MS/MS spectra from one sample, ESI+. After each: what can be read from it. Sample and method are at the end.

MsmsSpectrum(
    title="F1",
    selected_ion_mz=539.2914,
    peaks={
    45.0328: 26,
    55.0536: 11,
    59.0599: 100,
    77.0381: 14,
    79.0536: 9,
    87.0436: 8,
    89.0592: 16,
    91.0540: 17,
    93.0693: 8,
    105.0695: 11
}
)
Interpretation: Small ions: 105.0695 C8H9+, 91.0540 C7H7+. No confident formula. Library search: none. Observed at 8.2 min.

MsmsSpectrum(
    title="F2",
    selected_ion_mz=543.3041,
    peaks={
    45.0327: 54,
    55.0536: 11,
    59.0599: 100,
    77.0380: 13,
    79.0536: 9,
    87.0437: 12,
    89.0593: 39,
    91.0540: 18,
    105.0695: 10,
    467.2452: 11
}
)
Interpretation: Small ions: 105.0695 C8H9+, 91.0540 C7H7+, 87.0437 C4H7O2+. No confident formula. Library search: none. Observed at 8.3 min.

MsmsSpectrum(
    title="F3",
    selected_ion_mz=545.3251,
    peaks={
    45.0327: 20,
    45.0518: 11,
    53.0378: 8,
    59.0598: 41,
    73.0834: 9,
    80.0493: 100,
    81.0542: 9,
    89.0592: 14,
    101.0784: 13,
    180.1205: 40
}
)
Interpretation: Small ions: 80.0493 C5H6N+. No confident formula. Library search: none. Observed at 8.6 min.

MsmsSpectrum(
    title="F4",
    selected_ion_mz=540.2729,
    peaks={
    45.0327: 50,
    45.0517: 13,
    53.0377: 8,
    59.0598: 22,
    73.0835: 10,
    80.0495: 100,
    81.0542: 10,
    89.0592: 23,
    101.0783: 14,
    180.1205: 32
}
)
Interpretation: Ion formula probably C26H42N3O7S+. The call may need more than this one scan. Observed at 8.6 min.
Fragment ions: 80.0495 C5H6N+; 59.0598 C2H7N2+; 53.0377 C4H5+; 45.0327 C2H5O+

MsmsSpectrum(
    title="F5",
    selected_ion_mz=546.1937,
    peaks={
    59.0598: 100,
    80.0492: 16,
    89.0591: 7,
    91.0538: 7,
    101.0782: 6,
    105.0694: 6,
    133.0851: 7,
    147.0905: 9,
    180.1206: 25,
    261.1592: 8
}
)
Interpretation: Small ions: 91.0538 C7H7+, 80.0492 C5H6N+. No confident formula. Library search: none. Observed at 8.7 min.

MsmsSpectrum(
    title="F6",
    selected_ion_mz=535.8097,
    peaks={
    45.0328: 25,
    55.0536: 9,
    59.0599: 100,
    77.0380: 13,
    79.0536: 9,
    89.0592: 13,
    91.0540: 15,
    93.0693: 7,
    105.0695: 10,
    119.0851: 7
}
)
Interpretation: Small ions: 105.0695 C8H9+, 91.0540 C7H7+. No confident formula. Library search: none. Observed at 8.1 min.

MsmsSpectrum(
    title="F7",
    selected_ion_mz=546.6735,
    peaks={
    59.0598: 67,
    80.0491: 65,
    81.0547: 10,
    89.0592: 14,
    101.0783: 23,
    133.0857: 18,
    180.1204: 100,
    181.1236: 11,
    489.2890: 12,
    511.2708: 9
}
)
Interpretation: Small ions: 80.0491 C5H6N+. No confident formula. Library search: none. Observed at 8.6 min.

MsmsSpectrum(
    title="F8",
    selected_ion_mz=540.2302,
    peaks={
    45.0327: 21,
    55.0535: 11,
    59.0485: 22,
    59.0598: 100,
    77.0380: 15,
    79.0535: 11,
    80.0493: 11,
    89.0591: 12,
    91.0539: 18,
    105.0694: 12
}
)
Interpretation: Small ions: 91.0539 C7H7+, 80.0493 C5H6N+. No confident formula. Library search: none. Observed at 8.8 min.

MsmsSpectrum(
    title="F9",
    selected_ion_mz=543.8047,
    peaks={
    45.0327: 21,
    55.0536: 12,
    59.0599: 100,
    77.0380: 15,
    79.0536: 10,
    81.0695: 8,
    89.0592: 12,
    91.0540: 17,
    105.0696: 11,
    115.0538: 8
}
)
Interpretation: Small ions: 105.0696 C8H9+, 91.0540 C7H7+, 81.0695 C6H9+. No confident formula. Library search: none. Observed at 8.4 min.

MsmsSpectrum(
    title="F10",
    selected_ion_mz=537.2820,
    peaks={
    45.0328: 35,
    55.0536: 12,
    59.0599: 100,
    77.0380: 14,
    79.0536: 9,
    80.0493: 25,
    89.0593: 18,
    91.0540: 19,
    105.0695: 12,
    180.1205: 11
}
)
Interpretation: Small ions: 105.0695 C8H9+, 91.0540 C7H7+, 89.0593 C4H9O2+, 80.0493 C5H6N+. No confident formula. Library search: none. Observed at 8.5 min.

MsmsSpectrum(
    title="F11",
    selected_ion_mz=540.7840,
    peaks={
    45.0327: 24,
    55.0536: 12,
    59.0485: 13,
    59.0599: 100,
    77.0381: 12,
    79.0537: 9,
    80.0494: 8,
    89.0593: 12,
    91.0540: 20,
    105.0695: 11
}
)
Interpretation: Small ions: 105.0695 C8H9+, 91.0540 C7H7+, 80.0494 C5H6N+. No confident formula. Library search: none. Observed at 8.5 min.

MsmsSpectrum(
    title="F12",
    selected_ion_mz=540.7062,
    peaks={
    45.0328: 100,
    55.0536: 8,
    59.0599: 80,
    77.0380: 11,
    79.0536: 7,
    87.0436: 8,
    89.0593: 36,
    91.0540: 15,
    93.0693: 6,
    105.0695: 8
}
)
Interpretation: Small ions: 105.0695 C8H9+, 91.0540 C7H7+, 89.0593 C4H9O2+. No confident formula. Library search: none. Observed at 8.2 min.

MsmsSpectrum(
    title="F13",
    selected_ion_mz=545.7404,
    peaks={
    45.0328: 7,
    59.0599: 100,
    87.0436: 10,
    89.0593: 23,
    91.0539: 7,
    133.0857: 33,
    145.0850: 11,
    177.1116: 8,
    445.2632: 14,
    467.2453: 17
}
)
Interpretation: Small ions: 91.0539 C7H7+, 89.0593 C4H9O2+. No confident formula. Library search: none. Observed at 8.3 min.

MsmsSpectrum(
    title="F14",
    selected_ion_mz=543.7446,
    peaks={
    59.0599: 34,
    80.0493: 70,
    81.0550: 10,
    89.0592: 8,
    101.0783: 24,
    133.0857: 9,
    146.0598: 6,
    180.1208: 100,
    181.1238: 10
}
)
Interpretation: Small ions: 146.0598 C9H8NO+, 80.0493 C5H6N+. No confident formula. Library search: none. Observed at 8.6 min.

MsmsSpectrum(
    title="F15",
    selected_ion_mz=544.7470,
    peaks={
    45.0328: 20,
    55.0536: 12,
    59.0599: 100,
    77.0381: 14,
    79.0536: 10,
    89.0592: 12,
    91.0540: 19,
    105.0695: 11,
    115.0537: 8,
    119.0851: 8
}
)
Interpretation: Small ions: 91.0540 C7H7+. No confident formula. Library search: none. Observed at 8.4 min.

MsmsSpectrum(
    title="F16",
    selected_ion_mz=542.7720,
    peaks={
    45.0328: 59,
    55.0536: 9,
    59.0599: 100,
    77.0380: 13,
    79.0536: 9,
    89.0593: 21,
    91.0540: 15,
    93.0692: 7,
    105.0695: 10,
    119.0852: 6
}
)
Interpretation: Small ions: 119.0852 C9H11+, 105.0695 C8H9+, 91.0540 C7H7+, 89.0593 C4H9O2+. No confident formula. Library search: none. Observed at 8.1 min.

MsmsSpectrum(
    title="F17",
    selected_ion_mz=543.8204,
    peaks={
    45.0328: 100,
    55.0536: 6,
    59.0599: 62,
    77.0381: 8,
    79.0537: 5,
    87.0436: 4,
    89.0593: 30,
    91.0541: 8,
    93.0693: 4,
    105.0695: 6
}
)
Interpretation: Small ions: 91.0541 C7H7+, 89.0593 C4H9O2+. No confident formula. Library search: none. Observed at 8.1 min.

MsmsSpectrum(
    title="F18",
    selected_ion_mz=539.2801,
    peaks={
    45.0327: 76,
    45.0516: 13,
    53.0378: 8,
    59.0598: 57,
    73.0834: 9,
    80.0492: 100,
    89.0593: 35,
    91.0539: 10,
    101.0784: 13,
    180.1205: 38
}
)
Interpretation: Small ions: 91.0539 C7H7+, 80.0492 C5H6N+. No confident formula. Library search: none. Observed at 8.5 min.

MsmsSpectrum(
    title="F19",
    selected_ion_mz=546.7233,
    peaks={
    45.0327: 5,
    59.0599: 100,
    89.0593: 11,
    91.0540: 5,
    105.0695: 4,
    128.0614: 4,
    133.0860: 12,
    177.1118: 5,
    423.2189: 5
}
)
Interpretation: Small ions: 91.0540 C7H7+. No confident formula. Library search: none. Observed at 7.9 min.

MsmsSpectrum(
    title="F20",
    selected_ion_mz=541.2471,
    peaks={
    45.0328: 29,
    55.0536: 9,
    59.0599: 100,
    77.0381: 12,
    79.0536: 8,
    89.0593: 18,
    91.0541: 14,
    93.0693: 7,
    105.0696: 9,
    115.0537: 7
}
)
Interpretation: Small ions: 105.0696 C8H9+, 91.0541 C7H7+, 89.0593 C4H9O2+. No confident formula. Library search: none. Observed at 7.9 min.

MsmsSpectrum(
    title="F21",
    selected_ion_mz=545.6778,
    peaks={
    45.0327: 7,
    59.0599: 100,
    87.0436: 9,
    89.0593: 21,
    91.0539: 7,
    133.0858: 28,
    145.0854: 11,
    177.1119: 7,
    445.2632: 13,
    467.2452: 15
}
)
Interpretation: Small ions: 91.0539 C7H7+, 89.0593 C4H9O2+, 87.0436 C4H7O2+. No confident formula. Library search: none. Observed at 8.3 min.

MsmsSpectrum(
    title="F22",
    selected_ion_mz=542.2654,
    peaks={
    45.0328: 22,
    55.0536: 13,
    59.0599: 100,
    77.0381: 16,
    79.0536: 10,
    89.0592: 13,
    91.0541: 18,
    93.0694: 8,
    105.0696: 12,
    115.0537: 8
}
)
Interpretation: Small ions: 105.0696 C8H9+, 91.0541 C7H7+. No confident formula. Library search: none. Observed at 8.4 min.

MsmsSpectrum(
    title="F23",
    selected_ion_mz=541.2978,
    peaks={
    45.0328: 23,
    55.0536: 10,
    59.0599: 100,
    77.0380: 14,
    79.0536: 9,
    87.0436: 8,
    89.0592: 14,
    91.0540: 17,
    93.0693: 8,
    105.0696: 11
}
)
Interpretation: Small ions: 105.0696 C8H9+, 91.0540 C7H7+. No confident formula. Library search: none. Observed at 8.2 min.

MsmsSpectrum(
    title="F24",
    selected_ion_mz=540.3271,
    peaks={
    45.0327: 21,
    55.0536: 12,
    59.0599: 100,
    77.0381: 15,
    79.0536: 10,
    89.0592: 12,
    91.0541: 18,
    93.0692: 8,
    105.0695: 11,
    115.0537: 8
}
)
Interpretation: Small ions: 105.0695 C8H9+, 91.0541 C7H7+. No confident formula. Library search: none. Observed at 8.4 min.

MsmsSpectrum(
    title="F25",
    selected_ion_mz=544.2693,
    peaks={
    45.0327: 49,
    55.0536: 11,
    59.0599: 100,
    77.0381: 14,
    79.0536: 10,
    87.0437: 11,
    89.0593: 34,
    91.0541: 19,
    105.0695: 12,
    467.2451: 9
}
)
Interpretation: Small ions: 105.0695 C8H9+, 91.0541 C7H7+, 89.0593 C4H9O2+, 87.0437 C4H7O2+. No confident formula. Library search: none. Observed at 8.3 min.

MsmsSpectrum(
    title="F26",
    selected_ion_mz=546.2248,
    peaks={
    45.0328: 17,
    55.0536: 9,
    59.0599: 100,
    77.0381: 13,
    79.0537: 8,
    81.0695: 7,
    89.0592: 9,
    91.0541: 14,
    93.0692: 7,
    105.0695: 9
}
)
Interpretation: Small ions: 105.0695 C8H9+, 91.0541 C7H7+, 81.0695 C6H9+. No confident formula. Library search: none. Observed at 8.0 min.

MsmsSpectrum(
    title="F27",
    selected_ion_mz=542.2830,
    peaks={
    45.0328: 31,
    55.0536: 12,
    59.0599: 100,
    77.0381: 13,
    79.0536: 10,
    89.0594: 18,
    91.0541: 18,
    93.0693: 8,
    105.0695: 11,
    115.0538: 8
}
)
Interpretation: Small ions: 105.0695 C8H9+, 91.0541 C7H7+, 89.0594 C4H9O2+. No confident formula. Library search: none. Observed at 8.3 min.

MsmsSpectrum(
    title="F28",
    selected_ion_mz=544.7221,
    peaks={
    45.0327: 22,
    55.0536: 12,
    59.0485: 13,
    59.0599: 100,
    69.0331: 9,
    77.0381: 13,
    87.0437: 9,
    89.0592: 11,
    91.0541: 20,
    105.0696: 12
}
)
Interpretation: Small ions: 105.0696 C8H9+, 91.0541 C7H7+, 87.0437 C4H7O2+. No confident formula. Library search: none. Observed at 8.5 min.

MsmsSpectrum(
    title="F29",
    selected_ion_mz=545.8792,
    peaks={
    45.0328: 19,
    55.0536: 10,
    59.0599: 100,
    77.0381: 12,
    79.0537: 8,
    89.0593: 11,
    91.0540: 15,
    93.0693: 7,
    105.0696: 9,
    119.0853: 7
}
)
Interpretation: Small ions: 119.0853 C9H11+, 105.0696 C8H9+, 91.0540 C7H7+. No confident formula. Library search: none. Observed at 8.1 min.

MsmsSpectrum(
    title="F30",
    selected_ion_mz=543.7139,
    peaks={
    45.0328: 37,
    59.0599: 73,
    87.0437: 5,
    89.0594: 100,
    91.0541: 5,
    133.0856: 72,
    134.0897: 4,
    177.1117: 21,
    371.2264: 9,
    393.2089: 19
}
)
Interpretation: Small ions: 89.0594 C4H9O2+, 87.0437 C4H7O2+. No confident formula. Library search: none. Observed at 8.1 min.

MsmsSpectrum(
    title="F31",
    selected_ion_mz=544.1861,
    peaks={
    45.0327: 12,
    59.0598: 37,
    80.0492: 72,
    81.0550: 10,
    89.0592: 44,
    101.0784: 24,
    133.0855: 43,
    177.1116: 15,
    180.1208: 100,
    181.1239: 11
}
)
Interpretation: Small ions: 80.0492 C5H6N+. No confident formula. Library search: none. Observed at 8.5 min.

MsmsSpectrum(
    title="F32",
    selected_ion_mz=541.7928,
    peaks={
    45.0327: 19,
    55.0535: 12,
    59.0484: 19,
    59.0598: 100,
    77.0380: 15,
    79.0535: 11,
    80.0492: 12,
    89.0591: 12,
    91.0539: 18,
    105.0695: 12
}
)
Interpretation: Small ions: 91.0539 C7H7+, 80.0492 C5H6N+. No confident formula. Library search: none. Observed at 8.8 min.

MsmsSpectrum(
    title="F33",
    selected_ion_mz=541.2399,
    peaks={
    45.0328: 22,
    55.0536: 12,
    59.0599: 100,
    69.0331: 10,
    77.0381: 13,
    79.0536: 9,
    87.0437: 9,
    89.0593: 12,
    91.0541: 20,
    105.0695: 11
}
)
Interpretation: Small ions: 105.0695 C8H9+, 91.0541 C7H7+, 89.0593 C4H9O2+, 87.0437 C4H7O2+, 69.0331 C4H5O+. No confident formula. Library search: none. Observed at 8.5 min.

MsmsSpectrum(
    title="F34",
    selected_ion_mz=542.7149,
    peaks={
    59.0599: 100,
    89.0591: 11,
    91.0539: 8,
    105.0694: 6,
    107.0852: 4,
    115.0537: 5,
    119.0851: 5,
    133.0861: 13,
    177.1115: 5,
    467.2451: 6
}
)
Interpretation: Small ions: 91.0539 C7H7+. No confident formula. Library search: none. Observed at 8.3 min.

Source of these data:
Study organism: Water
Run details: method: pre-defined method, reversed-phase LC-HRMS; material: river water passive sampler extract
